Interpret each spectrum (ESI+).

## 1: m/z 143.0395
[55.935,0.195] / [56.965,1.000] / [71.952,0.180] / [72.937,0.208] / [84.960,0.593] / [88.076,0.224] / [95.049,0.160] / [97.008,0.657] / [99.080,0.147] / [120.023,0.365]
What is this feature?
Fragments with one fitting formula: 95.049 C6H7O+. Elutes at 7.2 min.

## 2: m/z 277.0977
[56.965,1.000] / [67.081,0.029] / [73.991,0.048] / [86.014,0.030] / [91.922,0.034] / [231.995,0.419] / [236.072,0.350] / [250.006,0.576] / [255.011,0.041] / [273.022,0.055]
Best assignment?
Reads as calcium adduct ion (CaC14H18N2Na+). Estimated probability 0.79. Elutes at 7.2 min.

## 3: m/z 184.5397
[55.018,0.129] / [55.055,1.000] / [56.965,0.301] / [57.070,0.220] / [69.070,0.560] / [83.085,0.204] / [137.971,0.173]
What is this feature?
No annotation. Elutes at 7.2 min.

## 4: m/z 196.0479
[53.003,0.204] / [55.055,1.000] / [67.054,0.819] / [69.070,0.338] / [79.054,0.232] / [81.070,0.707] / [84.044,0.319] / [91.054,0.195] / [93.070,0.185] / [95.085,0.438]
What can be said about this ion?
Fragments with one fitting formula: 91.054 C7H7+, 84.044 C4H6NO+. Often a marker: 91.054 (benzyl or tropylium), 84.044 (glutamate or glutamine fragment); isomers are possible. Elutes at 7.2 min.

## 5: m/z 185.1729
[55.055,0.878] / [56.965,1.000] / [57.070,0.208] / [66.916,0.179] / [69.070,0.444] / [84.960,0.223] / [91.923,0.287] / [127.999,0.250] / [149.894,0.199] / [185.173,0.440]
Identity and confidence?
Ion formula probably C11H22NO+. The selected precursor is its M+1 isotope peak. Elutes at 7.2 min.

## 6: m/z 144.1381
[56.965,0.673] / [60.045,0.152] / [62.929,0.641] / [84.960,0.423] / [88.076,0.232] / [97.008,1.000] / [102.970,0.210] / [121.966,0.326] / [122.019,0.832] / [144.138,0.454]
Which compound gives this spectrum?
Ion C8H18NO+, likely [M+H]+ of C8H17NO; structure open. Some main peaks are unassigned, so the spectrum may be mixed. Elutes at 7.3 min.

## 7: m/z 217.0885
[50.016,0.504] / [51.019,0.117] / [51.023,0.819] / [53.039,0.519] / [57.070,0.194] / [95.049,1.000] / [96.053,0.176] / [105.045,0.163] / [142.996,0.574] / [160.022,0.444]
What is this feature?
Fragments with one fitting formula: 95.049 C6H7O+, 57.070 C4H9+, 53.039 C4H5+, 51.023 C4H3+. Elutes at 7.3 min.

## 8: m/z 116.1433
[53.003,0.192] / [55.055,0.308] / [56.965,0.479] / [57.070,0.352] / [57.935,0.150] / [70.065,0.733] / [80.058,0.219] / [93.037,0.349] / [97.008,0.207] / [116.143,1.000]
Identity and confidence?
Ion formula probably C7H18N+. This scan alone may not settle the call. Elutes at 7.3 min.

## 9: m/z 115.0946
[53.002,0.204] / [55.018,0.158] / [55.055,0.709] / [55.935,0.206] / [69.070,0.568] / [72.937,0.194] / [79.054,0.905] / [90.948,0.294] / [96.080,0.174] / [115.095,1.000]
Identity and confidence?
Tentatively Caprolactam, OC1=NCCCCC1 (C6H11NO, [M+H]+). The selected precursor is its M+1 isotope peak. Estimated probability 0.67. Elutes at 7.3 min.

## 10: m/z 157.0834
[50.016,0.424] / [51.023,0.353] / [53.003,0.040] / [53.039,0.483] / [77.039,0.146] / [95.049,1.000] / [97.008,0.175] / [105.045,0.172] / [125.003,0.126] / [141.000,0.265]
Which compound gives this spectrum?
Ion formula probably C6H14NaO3+. This spectrum alone may not be enough to confirm it. Elutes at 7.3 min.

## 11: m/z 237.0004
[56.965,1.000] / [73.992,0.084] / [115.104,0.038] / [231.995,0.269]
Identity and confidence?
Reads as calcium adduct ion (CaC8H9N2O2S+). Estimated probability 0.56. Elutes at 7.3 min.

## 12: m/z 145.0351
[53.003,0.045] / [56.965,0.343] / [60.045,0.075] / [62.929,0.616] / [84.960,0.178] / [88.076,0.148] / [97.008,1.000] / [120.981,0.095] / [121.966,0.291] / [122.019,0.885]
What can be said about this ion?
No annotation. Elutes at 7.3 min.

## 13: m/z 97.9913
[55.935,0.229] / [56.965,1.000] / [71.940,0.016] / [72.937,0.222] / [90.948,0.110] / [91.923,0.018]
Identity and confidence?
Reads as inorganic or metal-containing ion. Estimated probability 0.80. Elutes at 7.3 min.

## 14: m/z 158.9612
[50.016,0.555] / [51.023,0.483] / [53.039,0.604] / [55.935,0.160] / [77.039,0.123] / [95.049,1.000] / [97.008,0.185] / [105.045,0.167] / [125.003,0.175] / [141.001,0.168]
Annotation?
No annotation. Elutes at 7.3 min.

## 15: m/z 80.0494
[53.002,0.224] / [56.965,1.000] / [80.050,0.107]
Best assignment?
Ion formula probably C5H6N+. This scan alone may not settle the call. Some main peaks are unassigned, so the spectrum may be mixed. Elutes at 7.3 min.

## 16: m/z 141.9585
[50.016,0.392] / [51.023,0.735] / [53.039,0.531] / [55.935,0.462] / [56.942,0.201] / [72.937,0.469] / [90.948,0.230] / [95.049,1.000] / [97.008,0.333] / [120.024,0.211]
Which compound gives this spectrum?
Reads as iron adduct ion (FeC3H4NO2+). Estimated probability 0.97. Elutes at 7.3 min.

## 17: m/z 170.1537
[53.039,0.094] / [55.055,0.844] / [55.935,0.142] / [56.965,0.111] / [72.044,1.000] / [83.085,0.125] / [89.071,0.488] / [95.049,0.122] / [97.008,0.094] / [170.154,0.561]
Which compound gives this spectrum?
Ion C10H20NO+, likely [M+H]+ of C10H19NO; structure open. Estimated probability 0.80. Elutes at 7.3 min.
Peak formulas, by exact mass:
  m/z 53.039 C4H5+
  m/z 55.055 C4H7+
  m/z 72.044 C3H6NO+
  m/z 83.085 C6H11+
  m/z 170.154 C10H20NO+ (precursor)

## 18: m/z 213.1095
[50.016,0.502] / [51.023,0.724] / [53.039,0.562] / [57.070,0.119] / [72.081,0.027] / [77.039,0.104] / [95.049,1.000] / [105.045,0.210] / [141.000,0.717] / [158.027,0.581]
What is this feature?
Fragments with one fitting formula: 105.045 C6H5N2+, 57.070 C4H9+. Elutes at 7.4 min.

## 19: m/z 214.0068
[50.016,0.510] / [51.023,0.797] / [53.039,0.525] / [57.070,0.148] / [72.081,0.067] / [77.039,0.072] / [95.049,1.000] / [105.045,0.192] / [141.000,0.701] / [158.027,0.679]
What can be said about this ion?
Unknown. Elutes at 7.4 min.

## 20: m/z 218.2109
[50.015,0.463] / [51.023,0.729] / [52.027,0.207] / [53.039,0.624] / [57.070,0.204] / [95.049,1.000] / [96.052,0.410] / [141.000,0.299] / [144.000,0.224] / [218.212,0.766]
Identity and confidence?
Ion formula probably C12H28NO2+. Elutes at 7.4 min.

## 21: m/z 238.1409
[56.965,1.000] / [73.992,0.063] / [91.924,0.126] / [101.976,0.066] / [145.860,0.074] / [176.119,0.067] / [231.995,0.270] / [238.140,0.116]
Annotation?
Ion formula C11H21NNaO3+; adduct and structure open. This ion alone may not settle the call. Some main peaks are unassigned, so the spectrum may be mixed. Elutes at 7.4 min.

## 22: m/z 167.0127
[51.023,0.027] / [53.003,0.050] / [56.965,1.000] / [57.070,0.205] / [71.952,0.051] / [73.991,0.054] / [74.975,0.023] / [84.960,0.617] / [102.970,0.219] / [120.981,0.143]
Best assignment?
Reads as inorganic or metal-containing ion. Estimated probability 0.80. Elutes at 7.5 min.

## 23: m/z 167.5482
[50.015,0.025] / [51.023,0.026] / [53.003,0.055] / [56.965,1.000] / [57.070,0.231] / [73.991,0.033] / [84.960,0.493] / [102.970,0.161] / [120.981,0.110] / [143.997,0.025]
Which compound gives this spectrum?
Reads as inorganic or metal-containing ion. Estimated probability 0.80. Elutes at 7.5 min.

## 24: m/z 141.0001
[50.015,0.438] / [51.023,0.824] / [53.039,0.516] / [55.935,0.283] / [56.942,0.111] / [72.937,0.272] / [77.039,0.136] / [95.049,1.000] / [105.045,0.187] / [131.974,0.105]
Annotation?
Ion formula C6H5O2S+; adduct and structure open. Some main peaks are unassigned, so the spectrum may be mixed. Elutes at 7.5 min.

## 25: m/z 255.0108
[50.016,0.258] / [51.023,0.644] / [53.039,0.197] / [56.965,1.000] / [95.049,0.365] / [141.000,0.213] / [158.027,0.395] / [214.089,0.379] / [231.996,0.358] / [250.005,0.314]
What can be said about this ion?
Fragments with one fitting formula: 53.039 C4H5+, 51.023 C4H3+. Elutes at 7.5 min.

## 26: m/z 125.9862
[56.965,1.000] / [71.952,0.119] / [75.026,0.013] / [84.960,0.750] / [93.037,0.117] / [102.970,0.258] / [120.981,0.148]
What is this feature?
Reads as inorganic or metal-containing ion. Estimated probability 0.80. Elutes at 7.5 min.

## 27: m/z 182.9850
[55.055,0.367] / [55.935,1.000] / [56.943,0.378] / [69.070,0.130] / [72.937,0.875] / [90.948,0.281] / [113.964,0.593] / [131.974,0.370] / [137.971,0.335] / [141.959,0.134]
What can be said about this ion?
Reads as inorganic or metal-containing ion. Estimated probability 0.80. Elutes at 7.5 min.

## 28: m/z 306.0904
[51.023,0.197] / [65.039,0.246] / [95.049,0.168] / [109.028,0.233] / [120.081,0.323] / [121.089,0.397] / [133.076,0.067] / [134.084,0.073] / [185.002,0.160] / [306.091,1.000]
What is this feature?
Likely 4-[[4-(dimethylamino)phenyl]diazenyl]benzenesulfonic acid, CN(C)c1ccc(N=Nc2ccc(S(=O)(=O)O)cc2)cc1 (C14H15N3O3S, [M+H]+). Class: Organonitrogen compounds. Estimated probability 0.74. Elutes at 7.5 min.
Peak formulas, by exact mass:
  m/z 51.023 C4H3+
  m/z 65.039 C5H5+
  m/z 95.049 C6H7O+
  m/z 109.028 C6H5O2+
  m/z 120.081 C8H10N+ from *c1ccc(N(C)C)cc1
  m/z 121.089 C8H11N+•
  m/z 133.076 C8H9N2+
  m/z 134.084 C8H10N2+•
  m/z 185.002 C6H5N2O3S+ from *N=Nc1ccc(S(=O)(=O)O)cc1
  m/z 306.091 C14H16N3O3S+ (precursor)
Possible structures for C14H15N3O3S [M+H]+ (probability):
  4-[[4-(dimethylamino)phenyl]diazenyl]benzenesulfonic acid, CN(C)c1ccc(N=Nc2ccc(S(=O)(=O)O)cc2)cc1 0.74
  not listed 0.26

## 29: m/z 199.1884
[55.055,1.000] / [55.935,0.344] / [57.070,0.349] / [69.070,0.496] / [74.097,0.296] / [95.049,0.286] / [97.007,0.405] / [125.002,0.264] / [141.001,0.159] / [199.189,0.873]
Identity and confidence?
Ion C12H24NO+, likely [M+H]+ of C12H23NO; structure open. The selected precursor is its M+1 isotope peak. Estimated probability 0.92. Elutes at 7.5 min.

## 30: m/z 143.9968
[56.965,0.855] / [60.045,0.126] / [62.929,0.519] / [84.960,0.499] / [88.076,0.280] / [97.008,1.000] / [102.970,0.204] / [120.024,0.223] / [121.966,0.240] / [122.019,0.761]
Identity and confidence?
Reads as inorganic or metal-containing ion. This scan alone may not settle the call. Estimated probability 0.78. Elutes at 7.5 min.

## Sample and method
Sample origin: Homo sapiens
MS platform: Q Exactive
Material: plasma
Clinical group: first episode psychosis
Dataset: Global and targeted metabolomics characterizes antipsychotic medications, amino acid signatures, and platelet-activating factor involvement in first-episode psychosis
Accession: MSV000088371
